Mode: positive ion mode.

{"spectrum": "S1", "precursor_mz": 183.1722, "MZ": [79.999, 81.070, 83.084, 83.098, 84.087, 85.100, 86.103, 95.083, 95.127, 96.086, 97.098, 97.968, 97.989, 99.116, 109.099, 109.123, 110.103, 112.120, 113.133, 123.114, 137.132, 141.960, 142.962, 159.961, 165.159, 183.171], "i": [2, 15, 30, 5, 3, 51, 5, 100, 2, 13, 15, 2, 5, 12, 93, 6, 8, 4, 5, 9, 4, 10, 5, 4, 13, 34], "ion": ["", "C6H9+", "C6H11+", "", "", "C6H13+ (loss of C6H10O)", "", "C7H11+ (loss of C5H12O)", "", "", "", "", "", "C7H15+ (loss of C5H8O)", "", "", "", "", "C8H17+ (loss of C4H6O)", "", "C10H17+ (loss of C2H6O)", "", "", "", "", ""]}
Interpretation: Ion C12H23O+, likely [M+H-H2O]+ of C12H24O2; structure open. A better scan would help confirm this. Confidence 0.77. Elutes at 6.3 min.
Possible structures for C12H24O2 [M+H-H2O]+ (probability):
  0.23 Dodecanoic acid, CCCCCCCCCCCC(=O)O
  0.77 something else

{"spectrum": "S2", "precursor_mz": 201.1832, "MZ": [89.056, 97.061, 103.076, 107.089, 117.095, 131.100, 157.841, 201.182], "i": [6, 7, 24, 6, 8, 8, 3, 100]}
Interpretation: Ion formula C12H25O2+; adduct and structure open. A better scan would help confirm this. Elutes at 6.4 min.

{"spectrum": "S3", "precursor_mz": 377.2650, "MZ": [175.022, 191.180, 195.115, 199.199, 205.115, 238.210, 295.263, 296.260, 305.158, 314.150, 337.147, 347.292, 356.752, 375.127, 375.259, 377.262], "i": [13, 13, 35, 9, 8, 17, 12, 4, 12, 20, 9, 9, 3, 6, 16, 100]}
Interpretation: Tentative composition C21H38NaO4+. Another ion of the same compound would help confirm this. Elutes at 7.1 min.

{"spectrum": "S4", "precursor_mz": 183.1725, "MZ": [81.067, 82.072, 83.084, 84.091, 85.100, 86.103, 95.084, 96.090, 97.101, 97.967, 99.114, 99.135, 100.116, 109.099, 109.126, 110.106, 111.115, 113.127, 116.000, 123.116, 124.119, 141.934, 141.957, 143.952, 159.973, 165.159, 168.097, 183.171], "i": [24, 3, 20, 3, 63, 5, 100, 8, 17, 2, 8, 2, 5, 71, 4, 4, 3, 5, 3, 13, 2, 3, 3, 2, 2, 14, 2, 48], "ion": ["", "", "C6H11+", "", "C6H13+ (loss of C6H10O)", "", "C7H11+ (loss of C5H12O)", "", "C7H13+ (loss of C5H10O)", "", "", "", "", "", "", "", "", "", "", "C9H15+ (loss of C3H8O)", "", "", "", "", "", "", "", ""]}
Interpretation: [M+H-H2O]+ of C12H24O2; a weak lead is Dodecanoic acid, CCCCCCCCCCCC(=O)O or something close to it. A better scan would help confirm this. Confidence 0.58. Elutes at 6.3 min.
Possible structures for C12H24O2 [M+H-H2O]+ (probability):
  0.58 Dodecanoic acid, CCCCCCCCCCCC(=O)O
  0.42 something else

{"spectrum": "S5", "precursor_mz": 515.3253, "MZ": [89.058, 99.113, 106.099, 113.134, 117.089, 130.082, 133.081, 177.098, 177.117, 178.111, 236.164, 239.147, 273.244, 276.159, 289.156, 333.193, 339.099, 373.211, 391.334, 417.248, 422.356, 435.364, 436.372, 437.375, 445.978, 451.243, 473.269, 513.365], "i": [4, 4, 5, 7, 4, 5, 16, 4, 4, 5, 4, 13, 6, 8, 4, 5, 4, 4, 6, 7, 5, 100, 23, 10, 4, 4, 4, 7], "ion": ["", "", "", "C8H17+", "C6H13O2+", "", "", "", "", "", "", "", "C16H33O3+", "", "", "", "", "", "", "", "", "C24H51O6+ (loss of SO3)", "", "", "", "", "", ""]}
Interpretation: [M+H]+ of C24H50O9S; a weak lead is CCCCCCCCCCCCCCOCCOCCOCCOCCOCCOS(=O)(=O)O or something close to it. Likely class: Organic sulfuric acids and derivatives. A better scan would help confirm this. Confidence 0.57. Elutes at 7.1 min.
Possible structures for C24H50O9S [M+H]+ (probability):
  0.57 CCCCCCCCCCCCCCOCCOCCOCCOCCOCCOS(=O)(=O)O
  0.43 something else

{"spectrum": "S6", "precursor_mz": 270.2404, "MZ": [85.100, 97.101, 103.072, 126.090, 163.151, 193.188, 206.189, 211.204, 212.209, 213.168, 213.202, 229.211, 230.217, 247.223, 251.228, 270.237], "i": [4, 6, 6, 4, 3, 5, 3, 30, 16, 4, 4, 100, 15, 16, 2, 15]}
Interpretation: Low-mass fragments fit 97.101 C7H13+. Elutes at 7.0 min.

{"spectrum": "S7", "precursor_mz": 355.2812, "MZ": [81.069, 91.053, 93.069, 95.082, 97.062, 99.059, 109.100, 113.082, 121.100, 123.112, 133.099, 135.116, 137.129, 147.118, 161.126, 163.144, 165.161, 175.149, 245.227, 246.223, 263.235, 264.239, 281.245, 295.273, 331.307, 337.270, 338.274, 355.281], "i": [6, 7, 7, 11, 5, 9, 14, 9, 9, 10, 12, 6, 6, 7, 12, 6, 11, 7, 45, 8, 100, 19, 6, 8, 13, 31, 28, 52], "ion": ["C6H9+", "C7H7+", "C7H9+", "", "", "", "C8H13+", "", "C9H13+", "", "", "C10H15+", "", "C11H15+", "", "", "", "C13H19+", "C18H29+", "", "C18H31O+ (loss of C3H8O3)", "", "C18H33O2+ (loss of C3H6O2)", "", "", "C21H37O3+ (loss of H2O)", "", "C21H39O4+ (precursor)"]}
Interpretation: Probably MG 18:2, C21H38O4, as [M+H]+. Confidence 0.90. Elutes at 6.9 min.

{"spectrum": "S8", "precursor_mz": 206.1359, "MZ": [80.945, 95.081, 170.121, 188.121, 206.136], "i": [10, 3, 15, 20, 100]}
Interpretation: Tentative composition C9H20NO4+. A better scan would help confirm this. Elutes at 7.1 min.

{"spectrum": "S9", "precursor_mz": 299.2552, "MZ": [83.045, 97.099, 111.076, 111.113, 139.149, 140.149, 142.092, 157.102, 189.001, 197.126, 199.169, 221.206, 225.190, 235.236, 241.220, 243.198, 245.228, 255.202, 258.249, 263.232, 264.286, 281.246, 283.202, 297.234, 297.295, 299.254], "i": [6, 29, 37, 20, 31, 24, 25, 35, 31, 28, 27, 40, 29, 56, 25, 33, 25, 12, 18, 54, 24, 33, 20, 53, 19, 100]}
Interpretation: Mass differences fit H2O to 281.246, 2 H2O to 263.232, C6H6 to 221.206. Low-mass fragments fit 139.149 C10H19+, 97.099 C7H13+. Elutes at 6.8 min.

{"spectrum": "S10", "precursor_mz": 380.3334, "MZ": [99.113, 133.085, 134.082, 209.042, 220.165, 252.186, 257.221, 257.247, 317.175, 321.238, 322.271, 325.154, 337.173, 339.188, 341.212, 343.221, 347.271, 362.304, 363.307, 363.339, 364.219, 364.307, 365.225, 375.677, 378.330], "i": [9, 10, 9, 11, 13, 8, 10, 16, 13, 12, 7, 6, 12, 10, 9, 33, 7, 5, 100, 15, 7, 13, 5, 8, 7], "ion": ["", "", "", "", "", "", "", "", "", "", "", "", "", "", "", "", "", "", "C20H43O5+ (loss of NH3)", "", "", "", "", "", ""]}
Interpretation: [M+NH4]+ of C20H42O5; a weak lead is 3,6,9,12-Tetraoxatetracosan-1-ol, CCCCCCCCCCCCOCCOCCOCCOCCO or something close to it. Likely class: Organooxygen compounds. A better scan would help confirm this. Confidence 0.56. Elutes at 6.8 min.
Possible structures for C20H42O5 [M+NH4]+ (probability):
  0.56 3,6,9,12-Tetraoxatetracosan-1-ol, CCCCCCCCCCCCOCCOCCOCCOCCO
  0.06 2-[2-[2-[2-(10-methylundecoxy)ethoxy]ethoxy]ethoxy]ethanol, CC(C)CCCCCCCCCOCCOCCOCCOCCO
  0.03 2-[2-[2-[2-(3-methylundecoxy)ethoxy]ethoxy]ethoxy]ethanol, CCCCCCCCC(C)CCOCCOCCOCCOCCO
  0.03 2-[2-[2-[2-(9-methylundecoxy)ethoxy]ethoxy]ethoxy]ethanol, CCC(C)CCCCCCCCOCCOCCOCCOCCO
  0.32 something else

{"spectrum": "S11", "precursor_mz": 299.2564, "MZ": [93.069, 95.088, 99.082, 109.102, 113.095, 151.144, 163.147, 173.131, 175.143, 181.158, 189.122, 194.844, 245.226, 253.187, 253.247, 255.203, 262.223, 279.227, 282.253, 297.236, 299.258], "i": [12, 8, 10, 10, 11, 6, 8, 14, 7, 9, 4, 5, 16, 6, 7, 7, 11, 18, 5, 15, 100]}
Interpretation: Tentative composition C18H35O3+. Elutes at 6.6 min.

{"spectrum": "S12", "precursor_mz": 241.2137, "MZ": [85.099, 93.064, 108.087, 110.096, 113.128, 115.074, 121.105, 124.119, 129.093, 131.016, 135.113, 139.107, 141.159, 149.127, 153.120, 163.141, 169.157, 171.139, 181.198, 185.150, 195.160, 199.170, 201.185, 205.196, 206.191, 206.229, 223.206, 225.220], "i": [7, 14, 11, 3, 7, 12, 10, 14, 7, 6, 15, 17, 6, 13, 8, 19, 9, 10, 9, 19, 7, 8, 11, 40, 7, 10, 100, 15], "ion": ["", "", "", "", "", "C6H11O2+", "", "", "", "", "", "", "", "", "", "", "C11H21O+ (loss of C4H8O)", "C10H19O2+ (loss of C5H10)", "", "", "", "C12H23O2+ (loss of C3H6)", "C12H25O2+ (loss of C3H4)", "C15H25+ (loss of 2 H2O)", "", "", "C15H27O+ (loss of H2O)", ""]}
Interpretation: Ion C15H29O2+, likely [M+H]+ of C15H28O2; structure open. Confidence 0.74. Elutes at 6.8 min.
Possible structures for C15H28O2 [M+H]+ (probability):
  0.14 8-octyloxocan-2-one, CCCCCCCCC1CCCCCC(=O)O1
  0.06 10-hexyloxecan-2-one, CCCCCCC1CCCCCCCC(=O)O1
  0.05 12-butyl-oxacyclododecan-2-one, CCCCC1CCCCCCCCCC(=O)O1
  0.04 9-heptyloxonan-2-one, CCCCCCCC1CCCCCCC(=O)O1
  0.71 something else

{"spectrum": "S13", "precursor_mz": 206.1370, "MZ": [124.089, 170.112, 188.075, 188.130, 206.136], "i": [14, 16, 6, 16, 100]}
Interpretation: Ion formula C9H20NO4+; adduct and structure open. A better scan would help confirm this. Elutes at 6.8 min.

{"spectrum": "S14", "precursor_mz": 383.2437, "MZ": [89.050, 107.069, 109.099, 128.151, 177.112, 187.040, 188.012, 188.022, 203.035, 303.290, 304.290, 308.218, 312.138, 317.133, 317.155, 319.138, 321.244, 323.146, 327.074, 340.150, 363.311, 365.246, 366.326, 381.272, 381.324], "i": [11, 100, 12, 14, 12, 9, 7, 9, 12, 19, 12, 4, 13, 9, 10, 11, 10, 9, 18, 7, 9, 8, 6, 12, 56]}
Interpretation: Ion formula C18H39O6S+; adduct and structure open. A better scan would help confirm this. Elutes at 6.9 min.

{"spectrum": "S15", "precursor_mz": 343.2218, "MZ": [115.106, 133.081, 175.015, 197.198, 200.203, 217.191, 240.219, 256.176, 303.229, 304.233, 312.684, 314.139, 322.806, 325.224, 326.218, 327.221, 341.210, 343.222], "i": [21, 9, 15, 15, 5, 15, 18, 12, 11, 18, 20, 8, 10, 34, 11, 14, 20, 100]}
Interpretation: Tentative composition C20H32NaO3+. A better scan would help confirm this. Elutes at 6.3 min.

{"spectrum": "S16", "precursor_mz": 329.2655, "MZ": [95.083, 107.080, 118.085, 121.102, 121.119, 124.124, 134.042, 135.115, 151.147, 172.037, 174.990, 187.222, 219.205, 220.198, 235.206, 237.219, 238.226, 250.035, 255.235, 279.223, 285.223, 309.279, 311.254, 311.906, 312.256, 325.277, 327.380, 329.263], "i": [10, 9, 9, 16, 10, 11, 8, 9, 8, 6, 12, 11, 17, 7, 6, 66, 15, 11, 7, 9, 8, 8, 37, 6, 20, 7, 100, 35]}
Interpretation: Tentative composition C19H37O4+. A better scan would help confirm this. Some main peaks are unassigned, so the spectrum may be mixed. Elutes at 6.8 min.

{"spectrum": "S17", "precursor_mz": 275.2558, "MZ": [89.060, 107.069, 141.162, 169.191, 197.106, 214.036, 237.217, 241.190, 257.144, 259.204, 275.253], "i": [20, 100, 13, 16, 2, 15, 12, 16, 7, 11, 10], "ion": ["", "C4H11O3+", "C10H21+", "", "", "", "", "", "", "", ""]}
Interpretation: [M+H]+ of C16H34O3; a weak lead is 2-(2-dodecoxyethoxy)ethanol, CCCCCCCCCCCCOCCOCCO or something close to it. Likely class: Organooxygen compounds. A better scan would help confirm this. Confidence 0.69. Elutes at 6.7 min.
Possible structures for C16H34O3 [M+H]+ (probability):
  0.69 2-(2-dodecoxyethoxy)ethanol, CCCCCCCCCCCCOCCOCCO
  0.31 something else

{"spectrum": "S18", "precursor_mz": 531.3185, "MZ": [89.060, 101.043, 121.063, 133.083, 151.096, 165.089, 177.108, 183.173, 184.175, 191.132, 202.187, 219.198, 222.165, 271.155, 283.174, 337.172, 340.287, 361.239, 371.257, 377.313, 435.373, 445.287, 451.361, 452.180, 452.367, 515.350, 529.337, 529.812], "i": [36, 6, 7, 15, 8, 7, 29, 36, 20, 8, 8, 6, 9, 8, 38, 9, 8, 8, 8, 7, 6, 6, 100, 7, 46, 11, 29, 18], "ion": ["C4H9O2+", "C5H9S+", "C8H9O+", "", "C6H15O4+", "C10H13O2+", "", "C12H23O+", "", "", "", "", "", "C14H23O5+", "", "", "", "", "C21H39O3S+", "", "", "", "C24H51O7+ (loss of SO3)", "", "", "", "", ""]}
Interpretation: Tentative composition C24H51O10S+. Confidence 0.64. Elutes at 6.3 min.
Possible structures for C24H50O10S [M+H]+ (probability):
  0.38 CCCCCCCCCCCCOCCOCCOCCOCCOCCOCCOS(=O)(=O)O
  0.62 something else

{"spectrum": "S19", "precursor_mz": 427.2705, "MZ": [89.058, 103.073, 124.120, 133.086, 141.165, 151.096, 153.021, 169.016, 171.110, 177.108, 193.150, 205.199, 226.105, 245.180, 248.135, 264.145, 265.246, 347.314, 347.365, 348.315, 349.317, 385.156, 385.230, 406.220, 408.272, 425.290, 425.334, 425.393], "i": [16, 4, 3, 17, 3, 36, 3, 3, 3, 5, 3, 3, 3, 4, 3, 3, 3, 100, 4, 24, 7, 4, 4, 3, 7, 7, 6, 5], "ion": ["", "", "", "C6H13O3+", "", "C6H15O4+", "", "", "", "", "", "", "", "", "", "", "", "C20H43O4+ (loss of SO3)", "", "", "", "", "", "", "", "", "", ""]}
Interpretation: [M+H]+ of C20H42O7S; a weak lead is 2-[2-(2-tetradecoxyethoxy)ethoxy]ethyl hydrogen sulfate, CCCCCCCCCCCCCCOCCOCCOCCOS(=O)(=O)O or something close to it. Another ion of the same compound would help confirm this. Confidence 0.56. Elutes at 7.0 min.

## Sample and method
Organism: Homo sapiens
MS platform: maXis
Preparation in this study: Skin swab extracts analysed by LC-MS/MS on a maXis qTOF instrument.
Material: skin swab extract
Dataset: skin swabs
Accession: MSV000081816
